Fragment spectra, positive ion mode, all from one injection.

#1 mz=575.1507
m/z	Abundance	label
392.0880	43	C22H16O7+•
417.0609	45	C23H13O8+ (loss of C8H14O3)
418.0681	75	C23H14O8+•
431.0779	47
444.0479	76
445.0556	40	C24H13O9+ (loss of C7H14O2)
457.0897	55	C26H17O8+ (loss of C5H10O3)
460.0766	47	C25H16O9+•
474.0951	132	C26H18O9+•
489.0801	48	C26H17O10+ (loss of C5H10O)
502.0898	116	C27H18O10+•
503.0966	57	C27H19O10+ (loss of C4H8O)
517.1127	163	C28H21O10+ (loss of C3H6O)
575.1547	1000	precursor
Assignment: [M+H]+ of C31H26O11; a weak lead is Aurasperone F, COc1cc(OC)c2c(O)c3c(=O)cc(C)oc3c(-c3c(O)cc4cc5c(c(O)c4c3OC)C(=O)CC(C)(O)O5)c2c1 or something close to it. Likely class: Naphthopyrans. Observed at 5.1 min.
Chance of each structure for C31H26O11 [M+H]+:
  Aurasperone F, COc1cc(OC)c2c(O)c3c(=O)cc(C)oc3c(-c3c(O)cc4cc5c(c(O)c4c3OC)C(=O)CC(C)(O)O5)c2c1 8%
  COc1cc(OC)c2c(O)c3c(c(-c4c(O)cc5cc(O)c6c(=O)cc(C)oc6c5c4OC)c2c1)OC(C)(O)CC3=O 3%
  not listed 89%

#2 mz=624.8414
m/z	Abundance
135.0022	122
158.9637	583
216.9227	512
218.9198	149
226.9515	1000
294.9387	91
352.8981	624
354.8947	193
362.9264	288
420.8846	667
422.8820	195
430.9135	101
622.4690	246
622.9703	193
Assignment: Likely inorganic or metal-containing ion. Observed at 10.6 min.

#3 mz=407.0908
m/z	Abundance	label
124.0387	28
127.0378	29	C6H7O3+
131.0844	26	C10H11+
133.0666	23
133.1011	23	C10H13+
151.0396	44	C8H7O3+
175.0385	25	C10H7O3+
185.0414	36	C6H10NaO5+
207.1392	24
209.1532	33
227.1278	40
230.0187	54	C10H7NaO5+•
245.0421	185	C11H10NaO5+ (loss of C6H10O5)
407.0954	1000	precursor
Assignment: Tentative composition C17H20NaO10+. Observed at 2.0 min.

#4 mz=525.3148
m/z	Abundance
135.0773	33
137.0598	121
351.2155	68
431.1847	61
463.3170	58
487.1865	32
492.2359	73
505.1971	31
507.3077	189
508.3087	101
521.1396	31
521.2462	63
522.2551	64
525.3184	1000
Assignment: Composition C30H46NaO6+; not identified further. Observed at 4.5 min.

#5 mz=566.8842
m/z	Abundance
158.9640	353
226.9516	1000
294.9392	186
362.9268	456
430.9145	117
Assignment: Likely inorganic or metal-containing ion. Observed at 9.6 min.

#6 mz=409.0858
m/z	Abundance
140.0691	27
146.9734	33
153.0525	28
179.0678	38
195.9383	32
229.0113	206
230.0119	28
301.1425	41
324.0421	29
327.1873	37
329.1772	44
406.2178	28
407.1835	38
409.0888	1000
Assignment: C20H18NaO8+; most likely C20H18O8 as [M+Na]+. No structure assigned. Observed at 3.6 min.

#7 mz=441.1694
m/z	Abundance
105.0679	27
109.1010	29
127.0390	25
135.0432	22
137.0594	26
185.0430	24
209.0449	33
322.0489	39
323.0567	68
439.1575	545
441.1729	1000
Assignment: Tentative composition C19H30NaO10+. The call may need more than this one scan. Observed at 1.8 min.

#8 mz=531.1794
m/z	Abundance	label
129.0540	12	C6H9O3+
137.0223	15	C7H5O3+
137.0602	32	C8H9O2+
138.0627	13
179.0339	52	C9H7O4+
223.0602	52	C11H11O5+
317.1376	30	C18H21O5+
318.1417	53	C16H23NaO5+•
319.1443	16
341.0869	50	C15H17O9+ (loss of C10H15NaO2)
501.1726	18	C24H30NaO10+ (loss of CH2O)
513.1708	23	C25H30NaO10+ (loss of H2O)
529.1680	149
531.1834	1000	precursor
Assignment: Tentative composition C25H32NaO11+. Observed at 2.1 min.

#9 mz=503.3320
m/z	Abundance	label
105.0695	144	C8H9+
119.0847	77	C9H11+
133.1019	60
175.1482	174	C13H19+
269.1901	61	C19H25O+
439.3213	344	C29H43O3+ (loss of CH2O2 + H2O)
440.3229	89
443.1147	68
467.3131	60	C30H43O4+ (loss of 2 H2O)
485.3260	1000	C30H45O5+ (loss of H2O)
486.3298	301
487.3325	60
499.1776	122
503.3365	333	precursor
Assignment: C30H47O6+; most likely C30H46O6 as [M+H]+. No structure assigned. Observed at 4.4 min.
Chance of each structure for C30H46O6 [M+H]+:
  CC1(C(=O)O)CCC2(C)CCC3(C)C(=CC(=O)C4C5(C)C(O)C(O)C(O)C(C)(C)C5CCC43C)C2C1 17%
  CC1CCC2(C(=O)O)CCC3(C)C(=CC(=O)C4C5(C)CC(O)C(O)C(C)(CO)C5CCC43C)C2C1C 10%
  CC1(C(=O)O)CC(O)C2(C)CCC3(C)C(=CC(=O)C4C5(C)CCC(O)C(C)(CO)C5CCC43C)C2C1 4%
  not listed 69%

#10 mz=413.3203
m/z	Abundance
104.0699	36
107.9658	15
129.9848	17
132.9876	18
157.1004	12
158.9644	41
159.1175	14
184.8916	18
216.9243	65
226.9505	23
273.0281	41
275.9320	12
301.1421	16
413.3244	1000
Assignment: Fragments with one fitting formula: 157.1004 C12H13+, 104.0699 C4H10NO2+. Formula: undetermined. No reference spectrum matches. Observed at 8.7 min.

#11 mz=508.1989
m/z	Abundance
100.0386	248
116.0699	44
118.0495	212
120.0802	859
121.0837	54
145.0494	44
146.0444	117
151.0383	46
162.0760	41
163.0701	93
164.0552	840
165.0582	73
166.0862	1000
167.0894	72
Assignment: Fragments with one fitting formula: 166.0862 C9H12NO2+, 120.0802 C8H10N+, 118.0495 C4H8NO3+, 100.0386 C4H6NO2+. Commonly read as 120.0802 (phenylalanine immonium), though other structures fit. Formula: undetermined. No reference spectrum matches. Observed at 0.6 min.

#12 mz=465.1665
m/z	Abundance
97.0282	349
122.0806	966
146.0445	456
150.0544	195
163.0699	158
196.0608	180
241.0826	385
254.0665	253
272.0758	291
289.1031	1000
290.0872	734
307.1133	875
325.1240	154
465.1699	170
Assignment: Fragments with one fitting formula: 146.0445 C5H8NO4+, 122.0806 C4H12NO3+, 97.0282 C5H5O2+. Formula: undetermined. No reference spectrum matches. Observed at 0.7 min.

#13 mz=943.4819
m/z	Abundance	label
109.0279	60	C6H5O2+
127.0382	114	C6H7O3+
129.0544	73	C6H9O3+
187.0598	59	C8H11O5+
251.1797	197	C19H23+
269.1903	353	C19H25O+
270.1940	71
287.2009	70	C19H27O2+
491.2633	58	C27H39O8+
637.3216	315	C33H49O12+
638.3250	119
781.4368	138	C41H65O14+ (loss of C6H10O5)
782.4389	67
943.4899	1000	precursor
Assignment: C47H75O19+; most likely C47H74O19 as [M+H]+. No structure assigned. Observed at 3.2 min.
Chance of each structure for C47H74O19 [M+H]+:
  CC(=O)OCC1OC(OC2CC(O)CC3=CCC4C5CC6OC(CCC(C)COC7OC(CO)C(O)C(O)C7O)=C(C)C6C5(C)CCC4C32C)C(OC2OC(C)C(O)C(O)C2O)C(O)C1O 11%
  not listed 89%

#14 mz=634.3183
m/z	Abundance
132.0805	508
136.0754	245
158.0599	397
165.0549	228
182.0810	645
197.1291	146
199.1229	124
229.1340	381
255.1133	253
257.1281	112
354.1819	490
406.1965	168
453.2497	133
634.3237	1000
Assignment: Fragments with one fitting formula: 136.0754 C8H10NO+, 132.0805 C9H10N+. Commonly read as 136.0754 (tyrosine immonium), though other structures fit. Formula: undetermined. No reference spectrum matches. Observed at 3.3 min.

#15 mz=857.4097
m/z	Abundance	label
129.0541	382	C6H9O3+
147.0651	201	C6H11O4+
189.1638	209	C14H21+
309.1191	256
495.2728	199	C30H39O6+
501.2848	290	C29H41O7+
513.2845	350	C30H41O7+
519.2949	1000	C29H43O8+
520.2984	221
531.2950	420	C30H43O8+
549.3065	297	C30H45O9+
677.3519	314	C36H53O12+ (loss of C6H12O6)
678.3559	188
681.3459	201	C35H53O13+ (loss of C7H12O5)
Assignment: Tentative composition C42H65O18+. Observed at 2.8 min.

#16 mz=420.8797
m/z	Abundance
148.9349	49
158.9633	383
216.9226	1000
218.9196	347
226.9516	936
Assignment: Likely inorganic or metal-containing ion. Observed at 10.4 min.

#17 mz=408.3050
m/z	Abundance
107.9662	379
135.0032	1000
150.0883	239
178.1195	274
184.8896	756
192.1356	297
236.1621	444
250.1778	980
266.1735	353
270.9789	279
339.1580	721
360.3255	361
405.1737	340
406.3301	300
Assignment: Formula: undetermined. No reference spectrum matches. Observed at 9.0 min.

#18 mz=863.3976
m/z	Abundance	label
497.2896	54	C30H41O6+
498.2928	33	C28H43NaO6+•
520.2977	62	C27H45NaO8+•
532.3013	39
575.3360	33
593.3447	32
637.3321	51	C35H50NaO9+
655.3443	119
656.3469	57
677.3522	91	C36H53O12+ (loss of C6H11NaO5)
678.3555	55	C34H55NaO12+•
699.3359	49
823.4109	58	C42H63O16+ (loss of HNaO)
863.4030	1000	precursor
Assignment: Tentative composition C42H64NaO17+. Observed at 2.8 min.

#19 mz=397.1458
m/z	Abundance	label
99.0433	160	C5H7O2+
103.0384	390	C4H7O3+
107.0483	105	C7H7O+
109.0272	128	C6H5O2+
113.9753	75
127.0385	1000	C6H7O3+
137.0596	117	C8H9O2+
141.9592	84
145.0503	234
187.0600	114	C8H11O5+
199.0747	70	C13H11O2+ (loss of C6H14O7)
202.0600	103
217.0859	86	C13H13O3+ (loss of C6H12O6)
271.0819	73
Assignment: Composition C19H25O9+; not identified further. Observed at 2.6 min.
Chance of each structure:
  CC(O)(CC(=O)O)CC(=O)OCC1OC(OCc2ccccc2)C(O)C(O)C1O as [M+H-H2O]+ 20%
  CC(O)(CC(=O)O)CC(=O)OCC1OC(OCc2ccccc2)C=C(O)C1O as [M+H]+ (in silico) 3%
  not listed 77%

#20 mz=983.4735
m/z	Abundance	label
122.0803	27
137.0601	38	C8H9O2+
158.0630	16
391.0214	17
391.1174	31	C23H19O6+
597.3427	27
633.3625	18	C35H53O10+
712.9564	17
850.2814	17
965.4728	299	C47H74NaO19+ (loss of H2O)
966.4778	151	C47H75NaO19+•
967.4772	57
968.4780	17
983.4833	1000	precursor
Assignment: Tentative composition C47H76NaO20+. Observed at 3.2 min.
Chance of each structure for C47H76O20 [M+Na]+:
  CC(=O)OCC1OC(OC2CC(O)CC3=CCC4C5CC6OC(O)(CCC(C)COC7OC(CO)C(O)C(O)C7O)C(C)C6C5(C)CCC4C32C)C(OC2OC(C)C(O)C(O)C2O)C(O)C1O 16%
  CC(=O)OCC1OC(OC2CC(O)CC3=CCC4C5CC6OC(O)(CCC(C)COC7OC(CO)C(O)C(O)C7O)C(C)C6C5(C)CCC4C32C)C(O)C(O)C1OC1OC(C)C(O)C(O)C1O 6%
  not listed 78%

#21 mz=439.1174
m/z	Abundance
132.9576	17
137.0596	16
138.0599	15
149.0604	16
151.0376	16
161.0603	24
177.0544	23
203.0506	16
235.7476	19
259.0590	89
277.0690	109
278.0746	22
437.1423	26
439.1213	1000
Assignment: Composition C18H24NaO11+; not identified further. Observed at 2.3 min.

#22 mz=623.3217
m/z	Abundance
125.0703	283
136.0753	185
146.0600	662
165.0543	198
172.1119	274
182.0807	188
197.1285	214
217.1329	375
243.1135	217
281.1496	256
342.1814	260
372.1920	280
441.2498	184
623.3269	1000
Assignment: Fragments with one fitting formula: 172.1119 C12H14N+, 136.0753 C8H10NO+. Commonly read as 136.0753 (tyrosine immonium), though other structures fit. Formula: undetermined. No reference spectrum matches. Observed at 2.8 min.

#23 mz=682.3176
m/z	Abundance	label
120.0803	146	C8H10N+
132.0803	468	C9H10N+
136.0753	208	C8H10NO+
146.0595	162	C9H8NO+
158.0599	290	C10H8NO+
165.0549	131	C9H9O3+
182.0812	340	C9H12NO3+
229.1335	134	C14H17N2O+
255.1132	190	C15H15N2O2+
277.1338	264	C18H17N2O+
305.1288	177	C19H17N2O2+
402.1818	378
403.1843	134
682.3234	1000	precursor
Assignment: C38H44N5O7+; most likely C38H43N5O7 as [M+H]+. No structure assigned. Observed at 3.6 min.

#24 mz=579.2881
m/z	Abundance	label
98.9839	55
155.0102	93
226.9521	54
301.1416	1000
302.1444	142
337.2731	102	C21H37O3+
Assignment: Tentative composition C32H44NaO8+. Observed at 7.1 min.

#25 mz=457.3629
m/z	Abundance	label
105.0689	301	C8H9+
107.0847	699	C8H11+
109.1006	328	C8H13+
121.1007	348	C9H13+
123.1162	296	C9H15+
133.1007	390	C10H13+
135.1164	394	C10H15+
137.0598	307	C8H9O2+
271.2420	317	C20H31+ (loss of C10H18O3)
289.2521	409	C20H33O+ (loss of C10H16O2)
291.1024	311
421.3466	756	C30H45O+ (loss of 2 H2O)
439.3563	1000	C30H47O2+ (loss of H2O)
457.3670	446	precursor
Assignment: C30H49O3+; most likely C30H48O3 as [M+H]+. No structure assigned. Observed at 5.7 min.

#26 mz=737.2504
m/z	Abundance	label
117.0339	14	C8H5O+
121.0300	9
122.0797	10
137.0597	58	C8H9O2+
145.0278	39	C9H5O2+
159.0419	9	C8H8NaO2+
177.0541	177	C10H9O3+
178.0589	17
199.0349	10
247.0599	11	C13H11O5+
327.1589	11	C20H23O4+
653.2042	9
735.2363	9
737.2558	1000	precursor
Assignment: [M+Na]+ of C40H42O12; a weak lead is COc1ccc(C=CC(=O)OCC(Cc2ccc(O)c(OC)c2)C(COC(=O)C=Cc2ccc(O)c(OC)c2)Cc2ccc(O)c(OC)c2)cc1O or something close to it. Observed at 5.7 min.
Chance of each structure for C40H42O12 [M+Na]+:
  COc1cc(C=CC(=O)OCC(Cc2ccc(O)c(OC)c2)C(COC(=O)C=Cc2ccc(O)c(OC)c2)Cc2ccc(O)c(OC)c2)ccc1O 30%
  COc1ccc(C=CC(=O)OCC(Cc2ccc(O)c(OC)c2)C(COC(=O)C=Cc2ccc(O)c(OC)c2)Cc2ccc(O)c(OC)c2)cc1O 19%
  not listed 51%

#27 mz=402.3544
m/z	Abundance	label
95.0854	57	C7H11+
283.2631	1000	C18H35O2+ (loss of C5H13NO2)
284.2664	178
402.3576	763	precursor
Assignment: [M]+ of C23H48NO4; a weak lead is 2-hexadecanoyloxyethyl-bis(2-hydroxyethyl)-methylazanium, CCCCCCCCCCCCCCCC(=O)OCC[N+](C)(CCO)CCO or something close to it. Observed at 6.2 min.
Chance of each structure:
  2-hexadecanoyloxyethyl-bis(2-hydroxyethyl)-methylazanium, CCCCCCCCCCCCCCCC(=O)OCC[N+](C)(CCO)CCO as [M]+ 70%
  2-[2-[2-(methylamino)ethoxy]ethoxy]ethyl hexadecanoate, CCCCCCCCCCCCCCCC(=O)OCCOCCOCCNC as [M+H]+ 5%
  not listed 25%

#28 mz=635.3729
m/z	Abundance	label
119.0845	82	C9H11+
121.1008	94	C9H13+
133.1010	82	C10H13+
135.1158	131	C10H15+
189.1635	188	C14H21+
277.1437	98	C16H21O4+
467.3147	83	C30H43O4+ (loss of C5H12O6)
485.3252	90	C30H45O5+ (loss of C5H10O5)
587.3597	157
597.1385	89
617.3684	996	C35H53O9+ (loss of H2O)
618.3721	416
619.3763	110
635.3784	1000	precursor
Assignment: Tentative composition C35H55O10+. Observed at 5.0 min.

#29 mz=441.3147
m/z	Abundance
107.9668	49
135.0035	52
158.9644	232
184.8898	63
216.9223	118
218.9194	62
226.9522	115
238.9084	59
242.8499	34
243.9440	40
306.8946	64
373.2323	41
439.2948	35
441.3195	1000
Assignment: Formula: undetermined. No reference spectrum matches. Observed at 9.4 min.

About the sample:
Species: Doronicum excebrum
Instrument: maXis
Preparation in this study: Freeze-dried plant material extracted with methanol three times; analysed on a maXis qTOF mass spectrometer.
Extract: methanol
Material: root
Method: maXis qTOF
Title: Doronicum excebrum aerial and root extracts
